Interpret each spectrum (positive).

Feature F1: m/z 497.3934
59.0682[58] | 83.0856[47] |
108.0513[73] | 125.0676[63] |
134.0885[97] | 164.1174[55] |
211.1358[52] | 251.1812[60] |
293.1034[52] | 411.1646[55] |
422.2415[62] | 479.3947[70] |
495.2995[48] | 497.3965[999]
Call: Ion formula C31H54NaO3+; adduct and structure open. Another ion of the same compound would help confirm this. RT = 17.0 min

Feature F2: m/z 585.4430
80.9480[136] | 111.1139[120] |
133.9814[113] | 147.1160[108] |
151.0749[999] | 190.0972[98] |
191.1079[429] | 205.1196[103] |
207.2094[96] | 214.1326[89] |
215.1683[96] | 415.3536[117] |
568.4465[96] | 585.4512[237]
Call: Low-mass fragments fit 147.1160 C11H15+. RT = 17.2 min

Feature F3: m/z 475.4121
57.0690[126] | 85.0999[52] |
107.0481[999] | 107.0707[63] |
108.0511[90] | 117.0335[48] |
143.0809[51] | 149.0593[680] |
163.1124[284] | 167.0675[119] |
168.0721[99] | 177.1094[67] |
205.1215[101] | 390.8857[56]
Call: Best ion formula, uncertain: C31H55O3+. This scan alone may not settle the call. RT = 17.1 min.
Peak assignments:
- 57.0690: C4H9+
- 107.0481: C7H7O+
- 107.0707: C4H11O3+
- 117.0335: C8H5O+
- 149.0593: C9H9O2+
- 163.1124: C11H15O+
- 205.1215: C13H17O2+
Chance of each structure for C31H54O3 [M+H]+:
- octadecyl 3-(3-tert-butyl-4-hydroxyphenyl)propanoate, CCCCCCCCCCCCCCCCCCOC(=O)CCc1ccc(O)c(C(C)(C)C)c1 24%
- other 76%

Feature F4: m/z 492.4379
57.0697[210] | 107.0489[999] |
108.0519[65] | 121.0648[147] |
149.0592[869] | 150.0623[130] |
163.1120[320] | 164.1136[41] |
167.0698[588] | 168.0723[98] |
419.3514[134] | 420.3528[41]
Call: Tentatively octadecyl 3-(3-tert-butyl-4-hydroxyphenyl)propanoate, CCCCCCCCCCCCCCCCCCOC(=O)CCc1ccc(O)c(C(C)(C)C)c1 or a related isomer (C31H54O3, [M+NH4]+). Class: Fatty Acyls. RT = 17.0 min.
Peak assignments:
- 57.0697: C4H9+
- 107.0489: C7H7O+
- 121.0648: C8H9O+
- 149.0592: C9H9O2+
- 163.1120: C11H15O+
- 167.0698: C9H11O3+
- 419.3514: C27H47O3+ (C4H11N lost)
Chance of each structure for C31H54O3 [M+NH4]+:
- octadecyl 3-(3-tert-butyl-4-hydroxyphenyl)propanoate, CCCCCCCCCCCCCCCCCCOC(=O)CCc1ccc(O)c(C(C)(C)C)c1 68%
- tetradecyl 3-(3,5-ditert-butyl-4-hydroxyphenyl)propanoate, CCCCCCCCCCCCCCOC(=O)CCc1cc(C(C)(C)C)c(O)c(C(C)(C)C)c1 4%
- other 28%

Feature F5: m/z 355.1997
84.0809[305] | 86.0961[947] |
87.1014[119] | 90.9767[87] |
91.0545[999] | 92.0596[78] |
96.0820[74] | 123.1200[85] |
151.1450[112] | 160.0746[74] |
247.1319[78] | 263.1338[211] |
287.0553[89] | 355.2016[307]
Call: Best ion formula, uncertain: C21H27N2O3+. This scan alone may not settle the call. RT = 17.3 min.
Peak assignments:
- 84.0809: C5H10N+
- 86.0961: C5H12N+
- 91.0545: C7H7+
- 160.0746: C10H10NO+ (C11H17NO2 lost)
- 247.1319: C15H19O3+ (C6H8N2 lost)
- 355.2016: C21H27N2O3+ (precursor)

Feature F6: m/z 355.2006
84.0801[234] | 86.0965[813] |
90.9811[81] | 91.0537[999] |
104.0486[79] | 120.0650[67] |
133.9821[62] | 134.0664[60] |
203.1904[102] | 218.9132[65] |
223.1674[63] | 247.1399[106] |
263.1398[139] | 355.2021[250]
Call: Best ion formula, uncertain: C21H27N2O3+. This scan alone may not settle the call. RT = 17.3 min.
Peak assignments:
- 84.0801: C5H10N+
- 86.0965: C5H12N+
- 91.0537: C7H7+
- 104.0486: C7H6N+
- 120.0650: C4H10NO3+
- 355.2021: C21H27N2O3+ (precursor)

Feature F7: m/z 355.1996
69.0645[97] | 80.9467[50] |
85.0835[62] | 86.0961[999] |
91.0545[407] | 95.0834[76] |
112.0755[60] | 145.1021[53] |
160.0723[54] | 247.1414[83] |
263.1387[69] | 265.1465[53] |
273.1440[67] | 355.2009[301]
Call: Ion formula C21H27N2O3+; adduct and structure open. This scan alone may not settle the call. RT = 17.1 min.
Peak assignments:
- 86.0961: C5H12N+
- 91.0545: C7H7+
- 112.0755: C6H10NO+
- 263.1387: C14H19N2O3+ (C7H8 lost)
- 355.2009: C21H27N2O3+ (precursor)

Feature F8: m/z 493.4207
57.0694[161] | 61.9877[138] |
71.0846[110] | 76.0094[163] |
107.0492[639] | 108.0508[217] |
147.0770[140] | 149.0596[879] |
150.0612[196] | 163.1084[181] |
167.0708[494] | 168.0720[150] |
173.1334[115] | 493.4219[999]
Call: Best ion formula, uncertain: C31H57O4+. Another ion of the same compound would help confirm this. RT = 17.2 min.
Peak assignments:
- 57.0694: C4H9+
- 71.0846: C5H11+
- 107.0492: C7H7O+
- 149.0596: C9H9O2+
- 167.0708: C9H11O3+
- 493.4219: C31H57O4+ (precursor)

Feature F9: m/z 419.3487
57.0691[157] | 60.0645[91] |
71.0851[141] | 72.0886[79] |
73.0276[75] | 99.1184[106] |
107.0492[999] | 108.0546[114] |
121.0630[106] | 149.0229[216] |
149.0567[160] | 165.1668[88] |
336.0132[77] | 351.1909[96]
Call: Ion C27H47O3+, likely [M+H]+ of C27H46O3; structure open. This scan alone may not settle the call. RT = 17.2 min.
Peak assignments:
- 57.0691: C4H9+
- 71.0851: C5H11+
- 73.0276: C3H5O2+
- 107.0492: C7H7O+
Chance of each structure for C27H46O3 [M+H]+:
- octadecyl 3-(4-hydroxyphenyl)propanoate, CCCCCCCCCCCCCCCCCCOC(=O)CCc1ccc(O)cc1 30%
- 3-(4-octadecoxyphenyl)propanoic acid, CCCCCCCCCCCCCCCCCCOc1ccc(CCC(=O)O)cc1 3%
- other 67%

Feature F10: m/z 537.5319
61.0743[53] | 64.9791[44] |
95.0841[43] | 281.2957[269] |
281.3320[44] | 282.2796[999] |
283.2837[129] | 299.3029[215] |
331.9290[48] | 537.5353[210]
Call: Ion C34H69N2O2+, likely [M+H]+ of C34H68N2O2; structure open. This scan alone may not settle the call. RT = 17.2 min.
Peak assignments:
- 281.2957: C18H37N2+
- 282.2796: C18H36NO+
- 537.5353: C34H69N2O2+ (precursor)
Chance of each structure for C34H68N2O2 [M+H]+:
- N-[2-(hexadecanoylamino)ethyl]hexadecanamide, CCCCCCCCCCCCCCCC(=O)NCCNC(=O)CCCCCCCCCCCCCCC 45%
- other 55%

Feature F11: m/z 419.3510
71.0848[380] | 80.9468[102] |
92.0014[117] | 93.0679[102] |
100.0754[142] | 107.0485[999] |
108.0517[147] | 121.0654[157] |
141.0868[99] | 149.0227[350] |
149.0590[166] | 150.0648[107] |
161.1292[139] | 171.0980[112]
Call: Ion C27H47O3+, likely [M+H]+ of C27H46O3; structure open. This scan alone may not settle the call. RT = 17.2 min.
Peak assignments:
- 71.0848: C5H11+
- 107.0485: C7H7O+
- 121.0654: C8H9O+
- 149.0590: C9H9O2+
Chance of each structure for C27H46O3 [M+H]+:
- octadecyl 3-(4-hydroxyphenyl)propanoate, CCCCCCCCCCCCCCCCCCOC(=O)CCc1ccc(O)cc1 30%
- 3-(4-octadecoxyphenyl)propanoic acid, CCCCCCCCCCCCCCCCCCOc1ccc(CCC(=O)O)cc1 3%
- other 67%

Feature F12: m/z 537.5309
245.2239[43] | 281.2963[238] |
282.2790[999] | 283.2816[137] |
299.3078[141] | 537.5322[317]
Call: Tentatively N-[2-(hexadecanoylamino)ethyl]hexadecanamide, CCCCCCCCCCCCCCCC(=O)NCCNC(=O)CCCCCCCCCCCCCCC or a related isomer (C34H68N2O2, [M+H]+). Class: Fatty Acyls. This scan alone may not settle the call. RT = 17.2 min.
Peak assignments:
- 282.2790: C18H36NO+
- 537.5322: C34H69N2O2+ (precursor)
Chance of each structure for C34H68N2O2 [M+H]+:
- N-[2-(hexadecanoylamino)ethyl]hexadecanamide, CCCCCCCCCCCCCCCC(=O)NCCNC(=O)CCCCCCCCCCCCCCC 59%
- other 41%

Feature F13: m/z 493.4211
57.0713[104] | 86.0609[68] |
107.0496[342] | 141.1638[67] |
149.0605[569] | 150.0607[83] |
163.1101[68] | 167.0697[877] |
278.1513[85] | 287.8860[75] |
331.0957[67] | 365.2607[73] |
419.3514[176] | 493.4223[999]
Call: Best ion formula, uncertain: C31H57O4+. RT = 17.2 min.
Peak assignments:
- 107.0496: C7H7O+
- 141.1638: C10H21+
- 167.0697: C9H11O3+
- 419.3514: C27H47O3+ (C4H10O lost)
- 493.4223: C31H57O4+ (precursor)

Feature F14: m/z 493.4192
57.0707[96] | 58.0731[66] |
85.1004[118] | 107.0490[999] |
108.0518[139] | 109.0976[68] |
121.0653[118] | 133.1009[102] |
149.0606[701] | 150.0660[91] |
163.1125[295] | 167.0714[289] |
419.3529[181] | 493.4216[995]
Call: Low-mass fragments fit 133.1009 C10H13+, 107.0490 C7H7O+, 85.1004 C6H13+. RT = 17.1 min

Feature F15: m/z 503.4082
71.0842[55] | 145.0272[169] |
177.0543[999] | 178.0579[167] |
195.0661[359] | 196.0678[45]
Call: Best ion formula, uncertain: C32H55O4+. This scan alone may not settle the call. RT = 17.3 min.
Peak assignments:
- 145.0272: C9H5O2+
- 177.0543: C10H9O3+

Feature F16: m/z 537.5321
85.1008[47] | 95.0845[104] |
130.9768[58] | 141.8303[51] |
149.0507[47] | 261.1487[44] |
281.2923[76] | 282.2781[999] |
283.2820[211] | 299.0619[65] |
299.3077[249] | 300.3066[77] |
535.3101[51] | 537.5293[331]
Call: Tentatively N-[2-(hexadecanoylamino)ethyl]hexadecanamide, CCCCCCCCCCCCCCCC(=O)NCCNC(=O)CCCCCCCCCCCCCCC or a related isomer (C34H68N2O2, [M+H]+). Class: Fatty Acyls. This scan alone may not settle the call. RT = 17.2 min.
Peak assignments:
- 85.1008: C6H13+
- 95.0845: C7H11+
- 282.2781: C18H36NO+
- 537.5293: C34H69N2O2+ (precursor)
Chance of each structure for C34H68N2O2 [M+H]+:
- N-[2-(hexadecanoylamino)ethyl]hexadecanamide, CCCCCCCCCCCCCCCC(=O)NCCNC(=O)CCCCCCCCCCCCCCC 59%
- other 41%

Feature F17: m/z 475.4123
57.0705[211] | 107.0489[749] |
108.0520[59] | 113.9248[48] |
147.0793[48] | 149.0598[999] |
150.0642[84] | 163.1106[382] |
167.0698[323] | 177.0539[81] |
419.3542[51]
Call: Tentatively octadecyl 3-(3-tert-butyl-4-hydroxyphenyl)propanoate, CCCCCCCCCCCCCCCCCCOC(=O)CCc1ccc(O)c(C(C)(C)C)c1 or a related isomer (C31H54O3, [M+H]+). Class: Fatty Acyls. RT = 17.0 min.
Peak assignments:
- 57.0705: C4H9+
- 107.0489: C7H7O+
- 147.0793: C10H11O+
- 149.0598: C9H9O2+
- 163.1106: C11H15O+
- 167.0698: C9H11O3+
Chance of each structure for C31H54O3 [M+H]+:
- octadecyl 3-(3-tert-butyl-4-hydroxyphenyl)propanoate, CCCCCCCCCCCCCCCCCCOC(=O)CCc1ccc(O)c(C(C)(C)C)c1 41%
- tetradecyl 3-(3,5-ditert-butyl-4-hydroxyphenyl)propanoate, CCCCCCCCCCCCCCOC(=O)CCc1cc(C(C)(C)C)c(O)c(C(C)(C)C)c1 4%
- other 55%

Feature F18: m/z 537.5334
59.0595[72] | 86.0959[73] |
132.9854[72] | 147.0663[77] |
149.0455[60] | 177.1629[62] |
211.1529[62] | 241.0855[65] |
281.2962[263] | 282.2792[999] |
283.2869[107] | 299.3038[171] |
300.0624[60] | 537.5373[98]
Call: Tentatively N-[2-(hexadecanoylamino)ethyl]hexadecanamide, CCCCCCCCCCCCCCCC(=O)NCCNC(=O)CCCCCCCCCCCCCCC or a related isomer (C34H68N2O2, [M+H]+). Class: Fatty Acyls. RT = 17.2 min.
Peak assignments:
- 59.0595: C2H7N2+
- 86.0959: C5H12N+
- 177.1629: C13H21+
- 282.2792: C18H36NO+
- 299.3038: C18H39N2O+
- 537.5373: C34H69N2O2+ (precursor)
Chance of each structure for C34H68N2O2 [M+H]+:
- N-[2-(hexadecanoylamino)ethyl]hexadecanamide, CCCCCCCCCCCCCCCC(=O)NCCNC(=O)CCCCCCCCCCCCCCC 68%
- other 32%

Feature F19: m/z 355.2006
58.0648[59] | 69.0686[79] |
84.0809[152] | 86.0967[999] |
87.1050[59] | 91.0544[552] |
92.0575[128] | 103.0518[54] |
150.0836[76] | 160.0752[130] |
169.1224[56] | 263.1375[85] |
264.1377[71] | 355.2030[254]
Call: Best ion formula, uncertain: C21H27N2O3+. This scan alone may not settle the call. RT = 17.1 min.
Peak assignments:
- 58.0648: C3H8N+
- 84.0809: C5H10N+
- 86.0967: C5H12N+
- 91.0544: C7H7+
- 160.0752: C10H10NO+ (C11H17NO2 lost)
- 169.1224: C10H17O2+ (C11H10N2O lost)
- 263.1375: C14H19N2O3+ (C7H8 lost)
- 264.1377: C18H18NO+ (C3H9NO2 lost)
- 355.2030: C21H27N2O3+ (precursor)

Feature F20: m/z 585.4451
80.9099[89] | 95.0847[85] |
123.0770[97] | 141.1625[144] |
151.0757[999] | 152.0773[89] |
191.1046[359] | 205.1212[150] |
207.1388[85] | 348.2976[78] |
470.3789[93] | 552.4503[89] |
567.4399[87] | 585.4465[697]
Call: Low-mass fragments fit 151.0757 C9H11O2+, 95.0847 C7H11+. RT = 17.3 min

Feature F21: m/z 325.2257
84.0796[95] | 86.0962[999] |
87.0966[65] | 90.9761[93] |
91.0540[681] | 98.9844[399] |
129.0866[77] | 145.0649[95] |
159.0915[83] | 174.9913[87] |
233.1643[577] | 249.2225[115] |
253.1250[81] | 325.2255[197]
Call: Likely Denatonium, CC[N+](CC)(CC(=O)Nc1c(C)cccc1C)Cc1ccccc1 (C21H29N2O, [M]+). Class: Carboxylic acids and derivatives. RT = 17.0 min.
Peak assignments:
- 84.0796: C5H10N+
- 86.0962: C5H12N+
- 91.0540: C7H7+ benzyl/tropylium
- 145.0649: C10H9O+ (C11H20N2 lost)
- 159.0915: C10H11N2+ (C11H18O lost)
- 233.1643: C14H21N2O+ (C7H8 lost)
- 325.2255: C21H29N2O+ (precursor)
Chance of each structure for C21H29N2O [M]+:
- Denatonium, CC[N+](CC)(CC(=O)Nc1c(C)cccc1C)Cc1ccccc1 88%
- other 12%

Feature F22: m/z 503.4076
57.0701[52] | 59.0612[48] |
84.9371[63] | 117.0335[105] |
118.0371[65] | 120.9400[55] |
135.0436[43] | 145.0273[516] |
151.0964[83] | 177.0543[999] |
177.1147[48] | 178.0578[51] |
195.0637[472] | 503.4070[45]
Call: Best ion formula, uncertain: C32H55O4+. This scan alone may not settle the call. RT = 17.3 min.
Peak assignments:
- 57.0701: C4H9+
- 117.0335: C8H5O+
- 135.0436: C8H7O2+
- 145.0273: C9H5O2+
- 151.0964: C6H15O4+
- 177.0543: C10H9O3+
- 503.4070: C32H55O4+ (precursor)

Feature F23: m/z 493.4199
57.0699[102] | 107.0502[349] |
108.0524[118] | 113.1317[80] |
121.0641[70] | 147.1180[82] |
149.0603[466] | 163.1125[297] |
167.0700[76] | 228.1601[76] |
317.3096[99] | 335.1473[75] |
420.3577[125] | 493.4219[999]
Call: Low-mass fragments fit 113.1317 C8H17+, 57.0699 C4H9+. RT = 17.2 min

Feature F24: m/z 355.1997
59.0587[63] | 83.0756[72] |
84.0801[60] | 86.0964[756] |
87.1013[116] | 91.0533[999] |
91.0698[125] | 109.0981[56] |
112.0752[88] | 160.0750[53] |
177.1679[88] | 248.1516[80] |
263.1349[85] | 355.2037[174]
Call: Ion formula C21H27N2O3+; adduct and structure open. This scan alone may not settle the call. RT = 17.3 min.
Peak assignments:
- 84.0801: C5H10N+
- 86.0964: C5H12N+
- 91.0533: C7H7+
- 112.0752: C6H10NO+
- 160.0750: C10H10NO+ (C11H17NO2 lost)
- 355.2037: C21H27N2O3+ (precursor)

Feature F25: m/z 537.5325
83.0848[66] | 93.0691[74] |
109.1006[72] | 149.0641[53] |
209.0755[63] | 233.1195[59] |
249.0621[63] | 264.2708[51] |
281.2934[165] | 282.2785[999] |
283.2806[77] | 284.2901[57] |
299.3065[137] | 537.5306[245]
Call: Tentatively N-[2-(hexadecanoylamino)ethyl]hexadecanamide, CCCCCCCCCCCCCCCC(=O)NCCNC(=O)CCCCCCCCCCCCCCC or a related isomer (C34H68N2O2, [M+H]+). Class: Fatty Acyls. This scan alone may not settle the call. RT = 17.2 min.
Peak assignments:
- 83.0848: C6H11+
- 93.0691: C7H9+
- 109.1006: C8H13+
- 281.2934: C18H37N2+
- 282.2785: C18H36NO+
- 299.3065: C18H39N2O+
- 537.5306: C34H69N2O2+ (precursor)
Chance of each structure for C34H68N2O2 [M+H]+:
- N-[2-(hexadecanoylamino)ethyl]hexadecanamide, CCCCCCCCCCCCCCCC(=O)NCCNC(=O)CCCCCCCCCCCCCCC 59%
- other 41%

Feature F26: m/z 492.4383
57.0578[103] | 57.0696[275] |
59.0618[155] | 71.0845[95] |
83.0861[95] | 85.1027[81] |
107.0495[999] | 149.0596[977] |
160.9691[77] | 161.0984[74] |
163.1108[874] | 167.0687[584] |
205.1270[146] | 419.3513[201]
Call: Tentatively octadecyl 3-(3-tert-butyl-4-hydroxyphenyl)propanoate, CCCCCCCCCCCCCCCCCCOC(=O)CCc1ccc(O)c(C(C)(C)C)c1 or a related isomer (C31H54O3, [M+NH4]+). Class: Fatty Acyls. RT = 17.0 min.
Peak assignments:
- 57.0696: C4H9+
- 71.0845: C5H11+
- 83.0861: C6H11+
- 107.0495: C7H7O+
- 149.0596: C9H9O2+
- 163.1108: C11H15O+
- 419.3513: C27H47O3+ (C4H11N lost)
Chance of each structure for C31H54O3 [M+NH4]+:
- octadecyl 3-(3-tert-butyl-4-hydroxyphenyl)propanoate, CCCCCCCCCCCCCCCCCCOC(=O)CCc1ccc(O)c(C(C)(C)C)c1 67%
- tetradecyl 3-(3,5-ditert-butyl-4-hydroxyphenyl)propanoate, CCCCCCCCCCCCCCOC(=O)CCc1cc(C(C)(C)C)c(O)c(C(C)(C)C)c1 4%
- other 29%

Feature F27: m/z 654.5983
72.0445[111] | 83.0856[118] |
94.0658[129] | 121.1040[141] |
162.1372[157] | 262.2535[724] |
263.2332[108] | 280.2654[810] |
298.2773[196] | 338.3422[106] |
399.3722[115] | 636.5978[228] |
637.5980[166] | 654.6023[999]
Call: Best ion formula, uncertain: C40H80NO5+. RT = 17.0 min

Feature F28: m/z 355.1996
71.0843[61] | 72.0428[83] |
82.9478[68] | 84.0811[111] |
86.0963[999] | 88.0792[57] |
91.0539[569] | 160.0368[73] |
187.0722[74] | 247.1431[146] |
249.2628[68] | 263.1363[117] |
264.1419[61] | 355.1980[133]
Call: Ion formula C21H27N2O3+; adduct and structure open. This scan alone may not settle the call. RT = 17.1 min.
Peak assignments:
- 84.0811: C5H10N+
- 86.0963: C5H12N+
- 91.0539: C7H7+
- 247.1431: C14H19N2O2+ (C7H8O lost)
- 355.1980: C21H27N2O3+ (precursor)

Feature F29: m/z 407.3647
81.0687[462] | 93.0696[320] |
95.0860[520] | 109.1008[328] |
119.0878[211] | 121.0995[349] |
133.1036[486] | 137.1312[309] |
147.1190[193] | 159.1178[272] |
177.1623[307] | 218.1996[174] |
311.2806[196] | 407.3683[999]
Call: Ion formula C30H47+; adduct and structure open. RT = 17.1 min

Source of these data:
Source: Nepenthes x ventrata
Instrument: Bruker Daltonics maXis series
Treatment: untreated (no prey)
Method: diluted 1:10 injection, positive mode
Time: 0 h
Extract: non-polar (MTBE)
Material: leaf blade
Data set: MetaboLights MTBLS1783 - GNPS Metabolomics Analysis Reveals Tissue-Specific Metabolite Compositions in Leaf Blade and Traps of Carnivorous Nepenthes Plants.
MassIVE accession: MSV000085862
